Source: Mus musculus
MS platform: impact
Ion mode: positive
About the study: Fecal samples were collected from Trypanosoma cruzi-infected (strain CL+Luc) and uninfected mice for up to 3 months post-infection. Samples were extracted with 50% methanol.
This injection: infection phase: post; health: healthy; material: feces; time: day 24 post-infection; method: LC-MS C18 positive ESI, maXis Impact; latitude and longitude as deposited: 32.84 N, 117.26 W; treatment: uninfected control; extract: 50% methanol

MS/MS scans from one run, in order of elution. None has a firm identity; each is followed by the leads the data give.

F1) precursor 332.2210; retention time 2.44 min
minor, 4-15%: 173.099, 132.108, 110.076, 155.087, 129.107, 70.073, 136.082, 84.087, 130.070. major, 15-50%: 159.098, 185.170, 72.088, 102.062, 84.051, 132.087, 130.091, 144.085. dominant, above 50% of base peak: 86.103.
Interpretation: Composition C15H30N3O5+; not identified further. A better scan would help confirm this. Much of the strong signal is not assigned to this ion.

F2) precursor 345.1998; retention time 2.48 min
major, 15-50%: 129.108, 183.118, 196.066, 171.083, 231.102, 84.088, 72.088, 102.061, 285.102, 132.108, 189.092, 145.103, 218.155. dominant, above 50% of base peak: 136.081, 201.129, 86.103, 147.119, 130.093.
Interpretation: By mass alone: 145.103 C11H13+.

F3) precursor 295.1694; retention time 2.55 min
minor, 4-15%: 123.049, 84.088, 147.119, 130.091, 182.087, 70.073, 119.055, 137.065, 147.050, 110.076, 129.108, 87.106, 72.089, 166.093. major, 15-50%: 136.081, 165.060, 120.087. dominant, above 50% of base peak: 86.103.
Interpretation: Ion formula probably C15H23N2O4+. A better scan would help confirm this. Much of the strong signal is not assigned to this ion.

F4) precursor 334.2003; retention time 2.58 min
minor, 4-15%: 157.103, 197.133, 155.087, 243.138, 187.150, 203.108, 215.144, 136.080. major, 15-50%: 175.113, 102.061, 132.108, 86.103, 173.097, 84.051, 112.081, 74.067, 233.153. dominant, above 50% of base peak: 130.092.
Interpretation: By mass alone: 157.103 C12H13+, 155.087 C12H11+.

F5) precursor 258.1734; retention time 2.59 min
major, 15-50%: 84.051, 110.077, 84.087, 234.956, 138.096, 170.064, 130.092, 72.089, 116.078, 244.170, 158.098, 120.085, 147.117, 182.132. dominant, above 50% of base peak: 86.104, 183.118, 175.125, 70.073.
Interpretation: No annotation.

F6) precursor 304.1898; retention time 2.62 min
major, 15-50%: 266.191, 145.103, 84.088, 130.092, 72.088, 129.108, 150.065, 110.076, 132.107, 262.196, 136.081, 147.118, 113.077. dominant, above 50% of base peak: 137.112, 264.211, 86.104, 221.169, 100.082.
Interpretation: By mass alone: 147.118 C11H15+, 145.103 C11H13+.

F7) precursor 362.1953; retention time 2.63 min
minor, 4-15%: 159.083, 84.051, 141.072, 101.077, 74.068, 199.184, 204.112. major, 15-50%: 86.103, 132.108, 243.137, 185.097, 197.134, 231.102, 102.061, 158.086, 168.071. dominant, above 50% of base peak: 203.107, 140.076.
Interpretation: C15H28N3O7+; most likely C15H27N3O7 as [M+H]+. No structure assigned. Much of the strong signal is not assigned to this ion.

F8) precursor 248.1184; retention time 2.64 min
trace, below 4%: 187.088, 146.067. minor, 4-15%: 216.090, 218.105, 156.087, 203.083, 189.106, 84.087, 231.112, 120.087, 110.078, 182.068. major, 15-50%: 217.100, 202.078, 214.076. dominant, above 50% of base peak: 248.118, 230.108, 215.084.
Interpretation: Mass differences fit H2O to 230.108, C2H6O to 202.078.

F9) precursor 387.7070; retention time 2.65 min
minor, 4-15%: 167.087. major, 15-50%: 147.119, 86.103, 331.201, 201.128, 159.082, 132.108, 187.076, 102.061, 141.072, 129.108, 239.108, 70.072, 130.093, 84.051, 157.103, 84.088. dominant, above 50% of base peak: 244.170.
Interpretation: By mass alone: 147.119 C11H15+, 141.072 C11H9+.

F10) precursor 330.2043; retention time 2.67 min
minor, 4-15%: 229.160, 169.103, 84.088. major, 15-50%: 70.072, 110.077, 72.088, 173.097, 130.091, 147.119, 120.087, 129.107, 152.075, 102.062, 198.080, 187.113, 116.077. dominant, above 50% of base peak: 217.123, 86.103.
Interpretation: C15H28N3O5+; most likely C15H27N3O5 as [M+H]+. No structure assigned. Much of the strong signal is not assigned to this ion.

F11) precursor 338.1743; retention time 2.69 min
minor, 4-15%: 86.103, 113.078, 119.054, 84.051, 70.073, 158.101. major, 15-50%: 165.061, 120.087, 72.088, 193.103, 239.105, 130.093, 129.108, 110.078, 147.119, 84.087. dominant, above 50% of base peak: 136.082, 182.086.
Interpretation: Ion formula probably C16H24N3O5+. Much of the strong signal is not assigned to this ion.

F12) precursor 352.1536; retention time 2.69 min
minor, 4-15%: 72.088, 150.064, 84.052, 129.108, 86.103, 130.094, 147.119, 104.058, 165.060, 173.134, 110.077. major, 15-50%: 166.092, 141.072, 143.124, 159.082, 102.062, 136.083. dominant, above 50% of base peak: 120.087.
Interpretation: C16H22N3O6+; most likely C16H21N3O6 as [M+H]+. No structure assigned.

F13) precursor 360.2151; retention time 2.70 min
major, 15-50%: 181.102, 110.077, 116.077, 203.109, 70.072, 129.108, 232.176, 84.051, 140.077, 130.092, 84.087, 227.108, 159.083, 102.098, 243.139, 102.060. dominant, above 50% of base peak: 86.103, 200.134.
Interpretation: Ion formula probably C16H30N3O6+. A better scan would help confirm this. Much of the strong signal is not assigned to this ion.

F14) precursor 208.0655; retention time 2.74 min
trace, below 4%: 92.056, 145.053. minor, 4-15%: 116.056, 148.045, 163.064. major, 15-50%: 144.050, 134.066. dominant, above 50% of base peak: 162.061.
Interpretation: Ion formula probably C7H14NO4S+. A better scan would help confirm this.
Peak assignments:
162.061 C6H12NO2S+
148.045 C5H10NO2S+

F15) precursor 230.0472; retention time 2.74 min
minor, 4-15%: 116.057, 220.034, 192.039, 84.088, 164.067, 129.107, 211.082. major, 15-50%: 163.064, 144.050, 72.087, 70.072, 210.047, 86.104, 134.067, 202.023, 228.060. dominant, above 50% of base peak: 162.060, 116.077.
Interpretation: Ion formula probably C7H13NNaO4S+. Another ion of the same compound would help confirm this. Much of the strong signal is not assigned to this ion.

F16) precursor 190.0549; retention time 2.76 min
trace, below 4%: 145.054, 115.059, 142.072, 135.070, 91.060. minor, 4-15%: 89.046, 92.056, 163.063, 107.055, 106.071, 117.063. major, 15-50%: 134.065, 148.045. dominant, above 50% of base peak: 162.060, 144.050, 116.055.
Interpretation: Ion formula probably C7H12NO3S+. A better scan would help confirm this.
Peak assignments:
162.060 C6H12NO2S+
144.050 C6H10NOS+
134.065 C5H12NOS+
Structure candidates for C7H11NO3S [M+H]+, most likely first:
0.19 CC(NC1CCSC1=O)C(=O)O
0.03 CC1(C)SCC(C(=O)O)N1C=O
0.78 none of these

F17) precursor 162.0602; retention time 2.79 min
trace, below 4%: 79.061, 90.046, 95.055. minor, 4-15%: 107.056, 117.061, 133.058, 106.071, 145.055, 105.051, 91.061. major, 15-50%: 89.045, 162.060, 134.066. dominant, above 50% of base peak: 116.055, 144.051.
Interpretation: Ion formula probably C6H12NO2S+. A better scan would help confirm this.

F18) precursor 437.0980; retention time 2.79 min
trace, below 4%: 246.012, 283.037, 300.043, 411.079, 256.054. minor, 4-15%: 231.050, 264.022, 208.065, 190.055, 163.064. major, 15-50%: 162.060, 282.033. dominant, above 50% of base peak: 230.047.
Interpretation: Ion formula probably C20H18N2NaO8+.
Peak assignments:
230.047 C12H8NO4+

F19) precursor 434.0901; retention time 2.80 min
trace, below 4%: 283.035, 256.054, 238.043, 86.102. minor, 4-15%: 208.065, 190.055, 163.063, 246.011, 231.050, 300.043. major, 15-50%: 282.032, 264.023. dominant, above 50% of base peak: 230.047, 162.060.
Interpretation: Tentative formulas, best first: C15H20N3O10S+, score 0.09.

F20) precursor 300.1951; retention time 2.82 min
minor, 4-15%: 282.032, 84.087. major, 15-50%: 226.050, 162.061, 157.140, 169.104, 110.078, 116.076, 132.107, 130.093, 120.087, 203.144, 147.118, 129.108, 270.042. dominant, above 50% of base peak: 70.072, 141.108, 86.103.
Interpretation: Ion formula probably C14H26N3O4+. A better scan would help confirm this. Much of the strong signal is not assigned to this ion.

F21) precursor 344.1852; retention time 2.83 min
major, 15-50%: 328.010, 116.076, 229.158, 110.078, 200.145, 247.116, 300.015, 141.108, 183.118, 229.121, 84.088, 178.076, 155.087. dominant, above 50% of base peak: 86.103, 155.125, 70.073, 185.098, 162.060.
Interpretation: By mass alone: 155.087 C12H11+.

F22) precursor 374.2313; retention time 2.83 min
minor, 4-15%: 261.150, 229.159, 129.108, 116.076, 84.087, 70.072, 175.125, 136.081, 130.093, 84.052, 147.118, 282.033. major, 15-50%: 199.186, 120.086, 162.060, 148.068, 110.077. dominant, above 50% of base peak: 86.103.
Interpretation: Ion formula probably C17H32N3O6+. A better scan would help confirm this. Much of the strong signal is not assigned to this ion.

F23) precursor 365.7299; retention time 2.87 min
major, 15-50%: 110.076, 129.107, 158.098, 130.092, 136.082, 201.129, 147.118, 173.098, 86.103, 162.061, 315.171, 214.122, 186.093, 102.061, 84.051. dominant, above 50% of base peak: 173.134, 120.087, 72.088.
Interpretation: By mass alone: 158.098 C11H12N+, 147.118 C11H15+.

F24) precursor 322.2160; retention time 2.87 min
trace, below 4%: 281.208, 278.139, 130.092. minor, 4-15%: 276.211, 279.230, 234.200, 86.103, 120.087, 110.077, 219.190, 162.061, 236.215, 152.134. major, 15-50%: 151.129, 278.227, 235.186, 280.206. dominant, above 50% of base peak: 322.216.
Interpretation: Mass differences fit C2H2O to 280.206, CO2 to 278.227, CH2O2 to 276.211.

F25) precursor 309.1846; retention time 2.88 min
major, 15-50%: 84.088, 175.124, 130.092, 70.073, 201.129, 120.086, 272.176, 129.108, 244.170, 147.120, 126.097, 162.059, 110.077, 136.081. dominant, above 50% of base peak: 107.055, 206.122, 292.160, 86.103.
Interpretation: Ion formula probably C16H25N2O4+. A better scan would help confirm this. Much of the strong signal is not assigned to this ion.
